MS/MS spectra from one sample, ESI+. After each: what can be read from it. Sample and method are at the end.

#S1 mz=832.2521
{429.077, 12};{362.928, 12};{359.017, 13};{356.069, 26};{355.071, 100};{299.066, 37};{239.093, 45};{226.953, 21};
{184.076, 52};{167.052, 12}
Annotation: Likely siloxane background ion. This scan alone may not settle the call. Confidence 0.88. Retention 9.0 min.

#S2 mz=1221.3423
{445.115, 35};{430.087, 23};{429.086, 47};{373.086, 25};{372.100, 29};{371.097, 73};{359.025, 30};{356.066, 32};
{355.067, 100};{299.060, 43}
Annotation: Likely siloxane background ion. Confidence 0.95. Retention 10.0 min.

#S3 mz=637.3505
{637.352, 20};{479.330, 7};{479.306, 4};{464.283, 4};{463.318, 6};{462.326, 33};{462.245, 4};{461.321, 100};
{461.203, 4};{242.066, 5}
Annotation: C32H54NaO11+; most likely C32H54O11 as [M+Na]+. No structure assigned. Another ion of the same compound would help confirm this. Confidence 0.82. Retention 4.5 min.
Annotated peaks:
- 461.321 = C26H46NaO5+
- 479.330 = C26H48NaO6+
- 637.352 = precursor

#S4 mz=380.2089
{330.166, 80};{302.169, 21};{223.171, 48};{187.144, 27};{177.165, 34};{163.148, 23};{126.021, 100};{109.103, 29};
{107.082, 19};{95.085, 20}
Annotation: C17H34NO6S+; most likely C17H33NO6S as [M+H]+. No structure assigned. Retention 4.7 min.

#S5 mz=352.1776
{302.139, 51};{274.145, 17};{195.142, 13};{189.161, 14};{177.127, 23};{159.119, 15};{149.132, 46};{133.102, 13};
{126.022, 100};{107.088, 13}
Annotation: Ion formula probably C15H30NO6S+. Confidence 0.58. Retention 4.1 min.
Annotated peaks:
- 126.022 = C2H8NO3S+
- 133.102 = C10H13+
- 149.132 = C11H17+
- 159.119 = C9H19S+
- 177.127 = C12H17O+
- 274.145 = C13H24NO3S+ (loss of C2H6O3)
- 302.139 = C14H24NO4S+ (loss of CH6O2)

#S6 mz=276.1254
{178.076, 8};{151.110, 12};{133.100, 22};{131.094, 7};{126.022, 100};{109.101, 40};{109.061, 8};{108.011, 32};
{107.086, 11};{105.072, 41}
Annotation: Tentatively the lipid FA 10:2 amide of taurine (C12H21NO4S, [M+H]+). Confidence 0.58. Retention 3.9 min.
Annotated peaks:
- 105.072 = C5H13S+
- 107.086 = C8H11+
- 108.011 = C2H6NO2S+
- 109.101 = C8H13+
- 126.022 = C2H8NO3S+
- 133.100 = C10H13+

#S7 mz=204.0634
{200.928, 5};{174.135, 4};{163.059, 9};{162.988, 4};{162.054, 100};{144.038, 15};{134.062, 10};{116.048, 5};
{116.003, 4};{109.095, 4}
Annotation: C11H10NO3+; most likely C11H9NO3 as [M+H]+. No structure assigned. Likely class: Quinolines and derivatives. This scan alone may not settle the call. Confidence 0.89. Retention 3.0 min.
Annotated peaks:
- 116.048 = C8H6N+ (loss of C3H4O3)
- 162.054 = C9H8NO2+ (loss of C2H2O)
Candidates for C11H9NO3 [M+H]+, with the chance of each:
- (2-oxo-1H-quinolin-8-yl) acetate, CC(=O)Oc1cccc2ccc(=O)[nH]c12 (0.12)
- other (0.88)

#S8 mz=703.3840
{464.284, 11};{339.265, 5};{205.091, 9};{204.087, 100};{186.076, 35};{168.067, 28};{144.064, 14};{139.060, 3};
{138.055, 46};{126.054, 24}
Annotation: Tentatively CC(=O)NC1C(OC2CCC3(C)C(C2)CC(O)C2C3CCC3(C)C(C(C)CCC(=O)NCCS(=O)(=O)O)CCC23)OC(CO)C(O)C1O or a related isomer (C34H58N2O11S, [M+H]+). Confidence 0.52. Retention 4.1 min.
Annotated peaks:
- 126.054 = C6H8NO2+
- 138.055 = C7H8NO2+
- 144.064 = C6H10NO3+
- 168.067 = C5H14NO3S+
- 186.076 = C8H12NO4+
- 204.087 = C8H14NO5+
Candidates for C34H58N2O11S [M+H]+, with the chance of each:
- CC(=O)NC1C(OC2CCC3(C)C(C2)CC(O)C2C3CCC3(C)C(C(C)CCC(=O)NCCS(=O)(=O)O)CCC23)OC(CO)C(O)C1O (0.36)
- CC(=O)NC1C(OC2CCC3(C)C(CCC4C3CC(O)C3(C)C(C(C)CCC(=O)NCCS(=O)(=O)O)CCC43)C2)OC(CO)C(O)C1O (0.10)
- CC(=O)NC1C(OC2CC3CC(O)CCC3(C)C3CCC4(C)C(C(C)CCC(=O)NCCS(=O)(=O)O)CCC4C23)OC(CO)C(O)C1O (in silico) (0.05)
- other (0.49)

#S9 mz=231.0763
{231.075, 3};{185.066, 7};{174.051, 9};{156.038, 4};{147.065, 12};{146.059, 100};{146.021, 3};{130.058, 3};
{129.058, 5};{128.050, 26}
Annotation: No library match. Formula candidates: C12H11N2O3+ (score 0.75, explains 49%). Top candidate: [M+H]+ of C12H10N2O3. If C12H11N2O3+: fragments: 146.059 C9H8NO+, 128.050 C9H6N+. Retention 3.6 min.

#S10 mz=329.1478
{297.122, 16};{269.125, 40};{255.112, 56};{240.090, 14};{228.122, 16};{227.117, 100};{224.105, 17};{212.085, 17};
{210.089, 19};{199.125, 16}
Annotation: C18H21N2O4+; most likely C18H20N2O4 as [M+H]+. No structure assigned. Confidence 0.84. Retention 4.8 min.
Annotated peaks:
- 224.105 = C15H14NO+
- 227.117 = C14H15N2O+
- 255.112 = C15H15N2O2+ (loss of C3H6O2)
- 297.122 = C17H17N2O3+ (loss of CH4O)
Candidates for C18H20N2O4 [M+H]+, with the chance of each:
- C=CC1=C(C)C(=O)NC1=Cc1[nH]c(C=O)c(CCC(=O)OC)c1C (0.09)
- C=CC1=C(C)C(=Cc2[nH]c(C=O)c(CCC(=O)OC)c2C)NC1=O (0.08)
- CCC1=C2CCc3c([nH]c(C=O)c3CCC(=O)OC)C=C2NC1=O (0.05)
- other (0.78)

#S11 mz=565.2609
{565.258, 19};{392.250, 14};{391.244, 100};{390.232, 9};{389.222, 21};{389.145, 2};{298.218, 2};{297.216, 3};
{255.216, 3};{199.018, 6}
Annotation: Ion formula probably C27H42NaO11+. This scan alone may not settle the call. Confidence 0.83. Retention 3.6 min.

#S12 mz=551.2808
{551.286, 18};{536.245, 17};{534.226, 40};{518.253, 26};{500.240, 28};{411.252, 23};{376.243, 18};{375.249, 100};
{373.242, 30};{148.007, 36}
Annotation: Ion formula probably C27H44NaO10+. This scan alone may not settle the call. Confidence 0.78. Retention 4.0 min.
Annotated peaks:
- 375.249 = C21H36NaO4+
- 551.286 = precursor

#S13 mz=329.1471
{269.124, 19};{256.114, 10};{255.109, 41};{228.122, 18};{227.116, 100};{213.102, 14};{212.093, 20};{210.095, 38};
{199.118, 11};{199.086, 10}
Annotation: Ion formula probably C18H21N2O4+. This scan alone may not settle the call. Confidence 0.73. Retention 4.3 min.
Annotated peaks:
- 199.086 = C12H11N2O+
- 213.102 = C13H13N2O+
- 227.116 = C14H15N2O+

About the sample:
Source given for the study: animalia
Mass spectrometer: maXis
Preparation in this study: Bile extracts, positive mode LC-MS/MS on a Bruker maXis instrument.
Material: bile
Method: positive mode LC-MS/MS, maXis
Title: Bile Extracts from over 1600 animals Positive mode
